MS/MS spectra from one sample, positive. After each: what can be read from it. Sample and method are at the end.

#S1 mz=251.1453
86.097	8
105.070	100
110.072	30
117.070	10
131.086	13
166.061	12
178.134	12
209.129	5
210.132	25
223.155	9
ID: By mass alone: 131.086 C10H11+, 117.070 C9H9+, 105.070 C8H9+. No formula scored well. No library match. Observed at 373 s.

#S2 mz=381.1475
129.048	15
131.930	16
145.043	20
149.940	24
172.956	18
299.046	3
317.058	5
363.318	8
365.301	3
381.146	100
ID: The ion is C24H22NaO3+. Another ion of the same compound would help confirm this. Observed at 385 s.

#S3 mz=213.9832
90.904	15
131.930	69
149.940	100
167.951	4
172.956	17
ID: Reads as inorganic or metal-containing ion. Confidence 0.80. Observed at 367 s.

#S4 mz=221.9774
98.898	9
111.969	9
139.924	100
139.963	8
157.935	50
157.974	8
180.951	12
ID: Reads as inorganic or metal-containing ion. Confidence 0.80. Observed at 386 s.

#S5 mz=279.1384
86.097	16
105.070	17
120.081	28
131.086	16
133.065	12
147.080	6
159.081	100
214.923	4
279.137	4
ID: By mass alone: 131.086 C10H11+, 120.081 C8H10N+, 105.070 C8H9+, 86.097 C5H12N+. No formula scored well. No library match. Observed at 373 s.

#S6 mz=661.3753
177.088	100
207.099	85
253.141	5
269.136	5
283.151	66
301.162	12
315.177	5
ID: Formula candidates: C31H58NaO13+ (score 0.21, explains 100%). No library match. Observed at 367 s.

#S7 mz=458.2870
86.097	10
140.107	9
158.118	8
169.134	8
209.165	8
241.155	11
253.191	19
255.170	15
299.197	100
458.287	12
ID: Ion C22H40N3O7+, likely [M+H]+ of C22H39N3O7; structure open. Likely class: Carboxylic acids and derivatives. Confidence 0.79. Observed at 373 s.
Fragment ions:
458.287 C22H40N3O7+ (precursor)
299.197 C15H27N2O4+ (C7H13NO3 lost)
255.170 C13H23N2O3+
253.191 C14H25N2O2+
241.155 C12H21N2O3+
209.165 C12H21N2O+
169.134 C9H17N2O+
158.118 C8H16NO2+
140.107 C8H14NO+
86.097 C5H12N+

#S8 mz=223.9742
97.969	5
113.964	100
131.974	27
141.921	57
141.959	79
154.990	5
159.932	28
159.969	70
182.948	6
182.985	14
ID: Reads as inorganic or metal-containing ion. Confidence 0.80. Observed at 374 s.

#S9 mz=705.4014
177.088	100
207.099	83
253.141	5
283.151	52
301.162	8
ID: Formula candidates: C33H62NaO14+ (score 0.19, explains 100%). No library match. Observed at 375 s.

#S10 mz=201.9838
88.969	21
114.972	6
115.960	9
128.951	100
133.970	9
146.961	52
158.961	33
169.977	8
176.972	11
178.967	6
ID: Reads as inorganic or metal-containing ion. Confidence 0.80. Observed at 368 s.

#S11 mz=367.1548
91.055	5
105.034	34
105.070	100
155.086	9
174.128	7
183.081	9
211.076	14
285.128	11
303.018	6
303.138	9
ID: Best ion formula, uncertain: C22H23O5+. Confidence 0.56. Observed at 379 s.
Fragment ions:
303.138 C21H19O2+ (CH2O2 + H2O lost)
285.128 C21H17O+ (CH6O4 lost)
211.076 C14H11O2+ (C8H12O3 lost)
183.081 C13H11O+ (C9H12O4 lost)
155.086 C12H11+
105.070 C8H9+
105.034 C7H5O+
91.055 C7H7+

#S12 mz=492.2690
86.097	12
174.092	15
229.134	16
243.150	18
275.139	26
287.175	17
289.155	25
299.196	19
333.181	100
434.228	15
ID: By mass alone: 86.097 C5H12N+. No formula scored well. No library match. Observed at 368 s.

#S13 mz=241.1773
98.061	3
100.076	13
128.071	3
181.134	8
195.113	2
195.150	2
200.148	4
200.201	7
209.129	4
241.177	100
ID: Best ion formula, uncertain: C12H26NaO3+. Another ion of the same compound would help confirm this. Observed at 383 s.

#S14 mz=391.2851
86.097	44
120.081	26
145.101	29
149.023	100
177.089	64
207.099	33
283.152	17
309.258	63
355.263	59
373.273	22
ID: By mass alone: 145.101 C11H13+, 120.081 C8H10N+, 86.097 C5H12N+. No formula scored well. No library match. Observed at 374 s.

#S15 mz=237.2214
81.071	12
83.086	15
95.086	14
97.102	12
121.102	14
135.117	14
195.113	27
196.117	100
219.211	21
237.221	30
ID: The ion is C16H29O+. Observed at 390 s.

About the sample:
Mass spectrometer: Q Exactive
Preparation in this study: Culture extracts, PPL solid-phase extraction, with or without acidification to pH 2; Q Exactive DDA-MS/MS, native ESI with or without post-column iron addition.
Run type: medium control
Method: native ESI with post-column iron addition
Extract: PPL SPE, not acidified
Medium: iron-free medium
Title: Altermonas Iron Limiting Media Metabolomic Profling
